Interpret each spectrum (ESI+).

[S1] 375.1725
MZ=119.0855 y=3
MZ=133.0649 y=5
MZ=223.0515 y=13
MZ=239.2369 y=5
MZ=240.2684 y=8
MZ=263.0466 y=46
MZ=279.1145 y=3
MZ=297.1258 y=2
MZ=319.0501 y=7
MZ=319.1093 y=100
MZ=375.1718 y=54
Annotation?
Neutral losses: C4H8 to 319.1093. Candidate ion formulas, none certain: C21H28O4P+ (score 0.60, explains 70%); C22H28ClO3+ (score 0.16, explains 71%). The first would be C21H27O4P as [M+H]+. Under C21H28O4P+: fragment formulas: 319.1093 C17H20O4P+, 263.0466 C13H12O4P+, 223.0515 C11H12O3P+, 133.0649 C9H9O+. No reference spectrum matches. It comes off at 14.6 min.

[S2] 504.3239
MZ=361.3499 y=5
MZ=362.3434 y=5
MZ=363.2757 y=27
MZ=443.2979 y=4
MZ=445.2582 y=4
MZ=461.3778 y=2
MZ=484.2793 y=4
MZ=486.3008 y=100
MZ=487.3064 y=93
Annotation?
Best ion formula, uncertain: C29H47NO4P+. This scan alone may not settle the call. Some main peaks are unassigned, so the spectrum may be mixed. It comes off at 15.0 min.

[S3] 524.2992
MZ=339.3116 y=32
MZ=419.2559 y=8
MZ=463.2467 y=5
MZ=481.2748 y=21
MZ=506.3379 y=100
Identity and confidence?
Ion formula C24H47NO9P+; adduct and structure open. This scan alone may not settle the call. Some main peaks are unassigned, so the spectrum may be mixed. It comes off at 14.8 min.

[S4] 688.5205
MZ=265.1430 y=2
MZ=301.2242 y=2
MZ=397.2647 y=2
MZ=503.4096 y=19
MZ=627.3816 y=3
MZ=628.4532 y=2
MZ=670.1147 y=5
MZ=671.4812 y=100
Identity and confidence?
Best ion formula, uncertain: C34H74NO12+. This scan alone may not settle the call. It comes off at 15.8 min.

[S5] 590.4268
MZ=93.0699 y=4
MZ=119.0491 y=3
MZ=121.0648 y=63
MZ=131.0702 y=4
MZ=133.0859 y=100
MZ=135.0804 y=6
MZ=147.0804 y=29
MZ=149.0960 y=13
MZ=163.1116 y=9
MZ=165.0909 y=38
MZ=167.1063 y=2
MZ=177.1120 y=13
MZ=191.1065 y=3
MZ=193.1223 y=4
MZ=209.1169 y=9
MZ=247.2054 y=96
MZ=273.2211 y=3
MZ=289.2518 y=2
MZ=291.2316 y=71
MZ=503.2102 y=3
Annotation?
[M+NH4]+ of C31H56O9; a weak lead is CCCCCCCCCc1ccc(OCCOCCOCCOCCOCCOCCOCCOCCO)cc1 or something close to it. It comes off at 14.7 min.
Annotated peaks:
- m/z 121.0648 C8H9O+
- m/z 135.0804 C9H11O+
- m/z 147.0804 C10H11O+
- m/z 149.0960 C10H13O+
- m/z 163.1116 C11H15O+
- m/z 165.0909 C10H13O2+
- m/z 209.1169 C12H17O3+
- m/z 247.2054 C17H27O+
- m/z 291.2316 C19H31O2+
Chance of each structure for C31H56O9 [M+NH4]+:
- CCCCCCCCCc1ccc(OCCOCCOCCOCCOCCOCCOCCOCCO)cc1 (32%)
- CCCCCCC(C)(C)c1ccc(OCCOCCOCCOCCOCCOCCOCCOCCO)cc1 (6%)
- CCC(C)CCC(CC)c1ccc(OCCOCCOCCOCCOCCOCCOCCOCCO)cc1 (4%)
- CCCCC(CCCC)c1ccc(OCCOCCOCCOCCOCCOCCOCCOCCO)cc1 (4%)
- CCCCCC(C)(CC)c1ccc(OCCOCCOCCOCCOCCOCCOCCOCCO)cc1 (3%)
- other (51%)

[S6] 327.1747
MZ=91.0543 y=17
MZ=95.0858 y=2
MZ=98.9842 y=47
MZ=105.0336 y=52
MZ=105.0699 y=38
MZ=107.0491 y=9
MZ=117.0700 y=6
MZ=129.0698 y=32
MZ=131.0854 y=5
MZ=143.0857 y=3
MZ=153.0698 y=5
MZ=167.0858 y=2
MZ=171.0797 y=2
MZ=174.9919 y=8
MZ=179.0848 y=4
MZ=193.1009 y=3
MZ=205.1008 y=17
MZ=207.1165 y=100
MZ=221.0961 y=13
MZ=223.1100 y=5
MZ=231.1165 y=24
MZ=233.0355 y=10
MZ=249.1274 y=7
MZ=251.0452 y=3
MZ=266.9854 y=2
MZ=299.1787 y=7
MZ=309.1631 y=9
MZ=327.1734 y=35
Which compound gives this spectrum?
C24H23O+; most likely C24H22O as [M+H]+. No structure assigned. It comes off at 15.3 min.
Annotated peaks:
- m/z 91.0543 C7H7+
- m/z 105.0336 C7H5O+
- m/z 105.0699 C8H9+
- m/z 107.0491 C7H7O+
- m/z 117.0700 C9H9+
- m/z 129.0698 C10H9+ (C14H14O lost)
- m/z 131.0854 C10H11+ (C14H12O lost)
- m/z 153.0698 C12H9+ (C12H14O lost)
- m/z 179.0848 C14H11+ (C10H12O lost)
- m/z 205.1008 C16H13+ (C8H10O lost)
- m/z 207.1165 C16H15+ (C8H8O lost)
- m/z 221.0961 C16H13O+ (C8H10 lost)
- m/z 231.1165 C18H15+ (C6H8O lost)
- m/z 249.1274 C18H17O+ (C6H6 lost)
- m/z 299.1787 C23H23+ (CO lost)
- m/z 309.1631 C24H21+ (H2O lost)
- m/z 327.1734 C24H23O+ precursor

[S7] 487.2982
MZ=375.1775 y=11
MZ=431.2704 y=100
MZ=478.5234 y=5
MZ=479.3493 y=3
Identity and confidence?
C29H44O4P+; most likely C29H43O4P as [M+H]+. No structure assigned. This scan alone may not settle the call. It comes off at 14.9 min.
Annotated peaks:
- m/z 431.2704 C26H40O3P+ (C3H4O lost)
Chance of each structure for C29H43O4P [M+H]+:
- CC(C)(C)c1cc2c(c(C(C)(C)C)c1)OP(=O)(O)Oc1c(cc(C(C)(C)C)cc1C(C)(C)C)C2 (43%)
- CC(C)(C)c1ccc2c(C(C)(C)C)c1Cc1c(C(C)(C)C)ccc(c1C(C)(C)C)OP(=O)(O)O2 (3%)
- COP1(=O)Oc2c(cc(C(C)(C)C)cc2C(C)(C)C)-c2cc(C(C)(C)C)cc(C(C)(C)C)c2O1 (3%)
- CC(C)(C)c1cc2c(c(C(C)(C)C)c1)Cc1c(cc(C(C)(C)C)cc1C(C)(C)C)OP(=O)(O)O2 (3%)
- other (48%)

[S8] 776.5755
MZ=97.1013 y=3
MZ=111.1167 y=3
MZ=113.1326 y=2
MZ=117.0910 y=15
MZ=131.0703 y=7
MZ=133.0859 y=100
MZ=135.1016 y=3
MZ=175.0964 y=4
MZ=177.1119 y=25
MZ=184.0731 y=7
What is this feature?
[M+NH4]+ of C38H78O14; a weak lead is CCCCCCCCCCCCOCCOCCOCCOCCOCCOCCOCCOCCOCCOCCOCCOCCOCCO or something close to it. Class: Organooxygen compounds. It comes off at 15.5 min.
Annotated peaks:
- m/z 117.0910 C6H13O2+
- m/z 131.0703 C6H11O3+
- m/z 133.0859 C6H13O3+
- m/z 177.1119 C8H17O4+
Chance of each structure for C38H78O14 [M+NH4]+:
- CCCCCCCCCCCCOCCOCCOCCOCCOCCOCCOCCOCCOCCOCCOCCOCCOCCO (34%)
- other (66%)

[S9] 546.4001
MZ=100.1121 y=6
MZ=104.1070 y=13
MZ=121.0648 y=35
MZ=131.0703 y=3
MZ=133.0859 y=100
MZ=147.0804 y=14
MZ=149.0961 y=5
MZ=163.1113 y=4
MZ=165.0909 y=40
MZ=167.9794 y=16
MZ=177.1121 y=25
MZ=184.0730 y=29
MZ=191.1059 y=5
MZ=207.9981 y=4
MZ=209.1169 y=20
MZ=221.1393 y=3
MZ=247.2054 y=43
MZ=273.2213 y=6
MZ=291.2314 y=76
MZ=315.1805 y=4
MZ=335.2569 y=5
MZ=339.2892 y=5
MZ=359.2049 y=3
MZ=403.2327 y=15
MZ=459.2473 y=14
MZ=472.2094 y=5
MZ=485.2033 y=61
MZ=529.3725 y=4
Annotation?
[M+NH4]+ of C29H52O8; a weak lead is CCCCCCCCCc1ccc(OCCOCCOCCOCCOCCOCCOCCO)cc1 or something close to it. It comes off at 15.4 min.
Annotated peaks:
- m/z 121.0648 C8H9O+
- m/z 147.0804 C10H11O+
- m/z 149.0961 C10H13O+
- m/z 165.0909 C10H13O2+
- m/z 184.0730 C9H12O4+•
- m/z 191.1059 C12H15O2+
- m/z 209.1169 C12H17O3+
- m/z 247.2054 C17H27O+
- m/z 273.2213 C19H29O+
- m/z 291.2314 C19H31O2+
- m/z 315.1805 C16H27O6+
- m/z 339.2892 C21H39O3+
- m/z 403.2327 C20H35O8+ (C9H21N lost)
- m/z 529.3725 C29H53O8+ (NH3 lost)
Chance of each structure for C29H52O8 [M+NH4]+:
- CCCCCCCCCc1ccc(OCCOCCOCCOCCOCCOCCOCCO)cc1 (17%)
- CCCCCCC(C)(C)c1ccc(OCCOCCOCCOCCOCCOCCOCCO)cc1 (17%)
- other (66%)

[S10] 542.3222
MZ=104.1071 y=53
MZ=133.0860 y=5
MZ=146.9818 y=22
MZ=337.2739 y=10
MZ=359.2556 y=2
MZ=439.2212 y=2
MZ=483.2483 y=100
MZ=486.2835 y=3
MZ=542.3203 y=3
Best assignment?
C26H50NNaO7P+; most likely C26H50NO7P as [M+Na]+. No structure assigned. Class: Glycerophospholipids. It comes off at 14.8 min.
Annotated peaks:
- m/z 104.1071 C5H14NO+
- m/z 146.9818 C2H5NaO4P+
- m/z 337.2739 C21H37O3+
- m/z 483.2483 C23H41NaO7P+ (C3H9N lost)
- m/z 542.3203 C26H50NNaO7P+ precursor

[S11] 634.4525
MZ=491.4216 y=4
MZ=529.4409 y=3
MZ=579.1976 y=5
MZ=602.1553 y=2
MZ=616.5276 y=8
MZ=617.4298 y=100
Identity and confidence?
Ion formula C33H64NO10+; adduct and structure open. This scan alone may not settle the call. It comes off at 14.5 min.

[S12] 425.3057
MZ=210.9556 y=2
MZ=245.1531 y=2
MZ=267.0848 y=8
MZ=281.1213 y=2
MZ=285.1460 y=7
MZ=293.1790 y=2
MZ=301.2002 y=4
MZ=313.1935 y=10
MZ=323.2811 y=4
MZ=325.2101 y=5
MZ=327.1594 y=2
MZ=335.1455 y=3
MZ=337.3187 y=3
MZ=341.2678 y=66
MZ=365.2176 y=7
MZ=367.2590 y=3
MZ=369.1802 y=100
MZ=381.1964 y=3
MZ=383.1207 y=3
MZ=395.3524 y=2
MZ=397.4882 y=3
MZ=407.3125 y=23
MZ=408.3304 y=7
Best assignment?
Best ion formula, uncertain: C28H41O3+. This scan alone may not settle the call. Some main peaks are unassigned, so the spectrum may be mixed. It comes off at 15.6 min.

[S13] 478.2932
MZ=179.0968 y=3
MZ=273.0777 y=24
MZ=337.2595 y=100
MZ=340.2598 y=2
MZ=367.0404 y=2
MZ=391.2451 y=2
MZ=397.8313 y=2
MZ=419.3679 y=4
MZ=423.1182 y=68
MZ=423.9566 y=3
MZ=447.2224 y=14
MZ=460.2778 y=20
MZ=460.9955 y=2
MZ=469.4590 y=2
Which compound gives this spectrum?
Best ion formula, uncertain: C23H45NO7P+. This scan alone may not settle the call. It comes off at 14.4 min.

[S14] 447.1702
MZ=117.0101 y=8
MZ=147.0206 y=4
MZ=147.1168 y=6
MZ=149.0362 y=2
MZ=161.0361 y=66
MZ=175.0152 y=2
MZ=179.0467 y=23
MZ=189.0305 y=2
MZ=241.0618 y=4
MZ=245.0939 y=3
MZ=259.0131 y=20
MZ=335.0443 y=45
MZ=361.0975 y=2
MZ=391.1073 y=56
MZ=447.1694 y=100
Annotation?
Best ion formula, uncertain: C21H27N4O5S+. This scan alone may not settle the call. It comes off at 14.9 min.
Annotated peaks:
- m/z 147.1168 C11H15+
- m/z 241.0618 C13H9N2O3+
- m/z 259.0131 C7H7N4O5S+ (C14H20 lost)
- m/z 335.0443 C13H11N4O5S+ (C8H16 lost)
- m/z 391.1073 C17H19N4O5S+ (C4H8 lost)
- m/z 447.1694 C21H27N4O5S+ precursor
Chance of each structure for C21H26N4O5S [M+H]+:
- Ersentilide, CS(=O)(=O)Nc1ccc(OCC(O)CNCCOc2ccc(-n3ccnc3)cc2)cc1 (30%)
- other (70%)

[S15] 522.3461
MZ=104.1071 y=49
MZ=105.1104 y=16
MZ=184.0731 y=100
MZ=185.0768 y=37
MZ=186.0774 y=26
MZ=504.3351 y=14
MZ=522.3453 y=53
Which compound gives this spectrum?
A weak lead: LPC 18:2, C26H50NO7P, [M+H]+. The selected precursor is its M+2 isotope peak. It comes off at 14.8 min.

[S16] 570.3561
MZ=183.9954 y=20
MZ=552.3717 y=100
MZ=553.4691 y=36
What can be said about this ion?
Ion formula C30H53NO7P+; adduct and structure open. This scan alone may not settle the call. Some main peaks are unassigned, so the spectrum may be mixed. It comes off at 15.7 min.

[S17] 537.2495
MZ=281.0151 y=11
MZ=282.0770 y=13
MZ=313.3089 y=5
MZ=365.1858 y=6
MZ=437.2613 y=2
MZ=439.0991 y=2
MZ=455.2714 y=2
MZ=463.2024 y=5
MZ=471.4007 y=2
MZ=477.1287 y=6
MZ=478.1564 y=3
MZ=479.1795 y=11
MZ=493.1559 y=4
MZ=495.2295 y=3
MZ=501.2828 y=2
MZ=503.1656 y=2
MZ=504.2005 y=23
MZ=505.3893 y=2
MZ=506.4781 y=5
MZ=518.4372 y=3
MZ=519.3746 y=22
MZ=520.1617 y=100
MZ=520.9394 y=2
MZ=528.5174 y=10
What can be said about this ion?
Reads as siloxane background ion. This scan alone may not settle the call. It comes off at 14.6 min.

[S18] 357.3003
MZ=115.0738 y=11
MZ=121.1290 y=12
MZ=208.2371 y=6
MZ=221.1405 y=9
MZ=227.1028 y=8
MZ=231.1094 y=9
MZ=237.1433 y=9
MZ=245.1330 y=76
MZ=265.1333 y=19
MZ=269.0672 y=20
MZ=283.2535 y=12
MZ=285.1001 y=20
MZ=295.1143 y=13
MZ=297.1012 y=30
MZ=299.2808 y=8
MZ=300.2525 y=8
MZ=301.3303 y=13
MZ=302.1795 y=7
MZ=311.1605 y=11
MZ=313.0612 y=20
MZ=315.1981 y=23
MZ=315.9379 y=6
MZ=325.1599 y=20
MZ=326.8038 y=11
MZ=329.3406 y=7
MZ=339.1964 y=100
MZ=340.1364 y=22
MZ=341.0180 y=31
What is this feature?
Ion formula C21H41O4+; adduct and structure open. This scan alone may not settle the call. Some main peaks are unassigned, so the spectrum may be mixed. It comes off at 15.8 min.

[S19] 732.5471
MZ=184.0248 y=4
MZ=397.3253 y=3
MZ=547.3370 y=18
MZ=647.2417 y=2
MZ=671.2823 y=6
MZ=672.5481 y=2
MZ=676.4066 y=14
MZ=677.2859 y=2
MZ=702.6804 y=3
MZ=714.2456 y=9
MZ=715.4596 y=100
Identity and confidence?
Best ion formula, uncertain: C36H78NO13+. This scan alone may not settle the call. Some main peaks are unassigned, so the spectrum may be mixed. It comes off at 15.6 min.

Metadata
Species: Homo sapiens
Instrument: LTQ Orbitrap Velos
Sample metadata: treatment: mock infection; time: 36 h; extract: MPLEx chloroform/methanol, organic phase (lipids); strain: Calu-3; method: lipidomics LC-MS/MS, positive mode, C18 column, LTQ Orbitrap Velos; material: cultured lung cells, lipid extract
Study: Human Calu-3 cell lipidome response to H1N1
